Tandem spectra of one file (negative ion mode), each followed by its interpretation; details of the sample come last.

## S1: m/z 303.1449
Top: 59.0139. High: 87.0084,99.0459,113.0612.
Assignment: Ion formula probably C14H23O7-. Confidence 0.57. The spectrum may be mixed. RT 1129 s. Energy setting: 30.
Peaks:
  113.0612: C6H9O2- (loss of C8H14O5)
  99.0459: C5H7O2-
  87.0084: C3H3O3-
  59.0139: C2H3O2-

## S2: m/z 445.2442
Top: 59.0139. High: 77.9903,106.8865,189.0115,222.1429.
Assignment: Ion formula probably C22H37O9-. This scan alone may not settle the call. The spectrum may be mixed. RT 1129 s. Energy setting: 30.

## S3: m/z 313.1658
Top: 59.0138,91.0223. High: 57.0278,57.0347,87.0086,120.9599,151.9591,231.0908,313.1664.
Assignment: Ion formula probably C16H25O6-. This scan alone may not settle the call. The spectrum may be mixed. RT 1129 s. Energy setting: 30.

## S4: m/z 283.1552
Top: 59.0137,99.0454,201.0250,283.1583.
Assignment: Ion formula probably C15H23O5-. This ion alone may not settle the call. Confidence 0.85. The spectrum may be mixed. RT 1129 s. Energy setting: 30.
Peaks:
  283.1583: C15H23O5- precursor
  99.0454: C5H7O2- (loss of C10H16O3)
  59.0137: C2H3O2-

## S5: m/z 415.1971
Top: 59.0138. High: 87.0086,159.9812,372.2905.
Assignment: Ion formula probably C20H31O9-. Confidence 0.72. The spectrum may be mixed. RT 1129 s. Energy setting: 30.
Peaks:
  87.0086: C3H3O3-
  59.0138: C2H3O2-

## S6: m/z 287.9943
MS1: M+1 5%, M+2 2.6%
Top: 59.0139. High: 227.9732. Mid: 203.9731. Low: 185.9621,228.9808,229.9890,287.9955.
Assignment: Neutral losses: C2H4O2 to 227.9732. Formula candidates: C8H8N3O5P2- (score 0.69, explains 95%). The first would be C8H9N3O5P2 as [M-H]-. If C8H8N3O5P2-: assigned ions: 227.9732 C6H4N3O3P2-, 203.9731 C4H4N3O3P2-, 59.0139 C2H3O2-. RT 1129 s. Energy setting: 30.

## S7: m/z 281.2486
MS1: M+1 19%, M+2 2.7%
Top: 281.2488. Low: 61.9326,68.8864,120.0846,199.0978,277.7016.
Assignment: Ion formula C18H33O2-; adduct and structure open. May be an in-source fragment. RT 1130 s. Energy setting: 30.

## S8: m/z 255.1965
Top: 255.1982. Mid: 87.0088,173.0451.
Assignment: Ion formula probably C15H27O3-. The spectrum may be mixed. RT 1130 s. Energy setting: 30.

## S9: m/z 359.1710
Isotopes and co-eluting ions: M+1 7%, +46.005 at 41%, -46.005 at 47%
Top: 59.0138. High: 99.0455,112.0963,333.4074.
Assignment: Ion formula probably C17H27O8-. Confidence 0.83. RT 1130 s. Energy setting: 30.
Peaks:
  99.0455: C5H7O2-
  59.0138: C2H3O2-

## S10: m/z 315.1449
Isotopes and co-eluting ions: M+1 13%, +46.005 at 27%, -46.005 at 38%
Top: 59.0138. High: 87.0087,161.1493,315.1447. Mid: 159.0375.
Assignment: Ion formula C15H23O7-; adduct and structure open. This scan alone may not settle the call. Confidence 0.93. RT 1130 s. Energy setting: 30.
Peaks:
  315.1447: C15H23O7- precursor
  87.0087: C3H3O3-
  59.0138: C2H3O2-

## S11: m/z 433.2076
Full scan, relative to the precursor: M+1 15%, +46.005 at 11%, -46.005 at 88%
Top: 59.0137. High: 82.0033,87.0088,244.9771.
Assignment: Ion formula probably C20H33O10-. This scan alone may not settle the call. Confidence 0.83. RT 1130 s. Energy setting: 30.
Peaks:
  87.0088: C3H3O3-
  59.0137: C2H3O2-

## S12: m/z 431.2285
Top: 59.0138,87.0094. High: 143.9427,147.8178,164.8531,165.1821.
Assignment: Ion formula C21H35O9-; adduct and structure open. This scan alone may not settle the call. Confidence 0.96. The spectrum may be mixed. RT 1130 s. Energy setting: 30.
Peaks:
  87.0094: C3H3O3-
  59.0138: C2H3O2-

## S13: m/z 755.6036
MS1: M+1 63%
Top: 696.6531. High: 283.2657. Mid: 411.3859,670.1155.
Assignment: Ion formula probably C44H83O9-. This scan alone may not settle the call. Much of the strong signal is not assigned to this ion. RT 1130 s. Energy setting: 30.

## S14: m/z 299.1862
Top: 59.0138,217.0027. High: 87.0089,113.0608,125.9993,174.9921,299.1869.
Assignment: Ion formula probably C16H27O5-. This scan alone may not settle the call. Confidence 0.71. The spectrum may be mixed. RT 1130 s. Energy setting: 30.
Peaks:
  299.1869: C16H27O5- precursor
  113.0608: C6H9O2- (loss of C10H18O3)
  87.0089: C3H3O3-
  59.0138: C2H3O2-

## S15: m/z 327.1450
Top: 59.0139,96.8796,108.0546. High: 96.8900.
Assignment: Ion formula probably C16H23O7-. This scan alone may not settle the call. The spectrum may be mixed. RT 1130 s. Energy setting: 30.

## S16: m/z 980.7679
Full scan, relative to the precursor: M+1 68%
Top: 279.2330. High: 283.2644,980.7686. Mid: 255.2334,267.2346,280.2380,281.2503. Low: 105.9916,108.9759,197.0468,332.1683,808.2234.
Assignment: C57H107NO9P-; most likely C57H108NO9P as [M-H]-. No structure assigned. Likely class: Glycerophospholipids. Confidence 0.82. RT 1130 s. Energy setting: 30.
Peaks:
  980.7686: C57H107NO9P- precursor
  283.2644: C18H35O2-
  279.2330: C18H31O2-
  255.2334: C16H31O2-
Structure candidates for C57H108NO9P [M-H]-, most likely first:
  CCCCCC=CCC=CCCCCCCCC(=O)OCC(COP(=O)(O)OCCNC(=O)CCCCCCCCCCCCCCC)OC(=O)CCCCCCCCCCCCCCCCC: 15%
  none of these: 85%

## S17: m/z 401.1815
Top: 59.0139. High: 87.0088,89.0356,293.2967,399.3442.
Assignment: Ion formula probably C19H29O9-. This scan alone may not settle the call. Confidence 0.83. The spectrum may be mixed. RT 1130 s. Energy setting: 30.
Peaks:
  87.0088: C3H3O3-
  59.0139: C2H3O2-

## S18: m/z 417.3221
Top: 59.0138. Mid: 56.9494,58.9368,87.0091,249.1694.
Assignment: Ion formula probably C23H45O6-. Confidence 0.85. The spectrum may be mixed. RT 1131 s. Energy setting: 30.
Peaks:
  87.0091: C3H3O3-
  59.0138: C2H3O2-

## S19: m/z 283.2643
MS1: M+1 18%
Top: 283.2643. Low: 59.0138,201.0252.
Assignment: Ion formula C18H35O2-; adduct and structure open. May be an in-source fragment. RT 1131 s. Energy setting: 30.

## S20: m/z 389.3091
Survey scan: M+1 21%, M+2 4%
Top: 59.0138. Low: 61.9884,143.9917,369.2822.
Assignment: Ion formula probably C22H45O3S-. This scan alone may not settle the call. Confidence 0.71. RT 1131 s. Energy setting: 30.
Peaks:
  59.0138: C2H3O2-

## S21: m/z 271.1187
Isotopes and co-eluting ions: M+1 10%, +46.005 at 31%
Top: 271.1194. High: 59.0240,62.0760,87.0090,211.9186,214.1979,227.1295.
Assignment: Ion formula probably C13H19O6-. This scan alone may not settle the call. RT 1131 s. Energy setting: 30.

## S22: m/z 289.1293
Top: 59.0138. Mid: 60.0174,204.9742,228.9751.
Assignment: Ion formula probably C13H21O7-. This scan alone may not settle the call. Confidence 0.79. The spectrum may be mixed. RT 1131 s. Energy setting: 30.
Peaks:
  59.0138: C2H3O2-

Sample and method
Organism: Caenorhabditis elegans
Mass spectrometer: Thermo Orbitrap ID-X Tribrid
Sample metadata: method: negative mode lipidomics, C18; genotype: osm-8(dr170) mutant; medium: NGM plates with OP50, 51 mM NaCl; time: day 1 adult; material: whole worms (day 1 adults); chromatography: Reversed phase; Thermo Accucore Vanquish C18+ UHPLC (100 x 2.1mm, 1.5um)
Data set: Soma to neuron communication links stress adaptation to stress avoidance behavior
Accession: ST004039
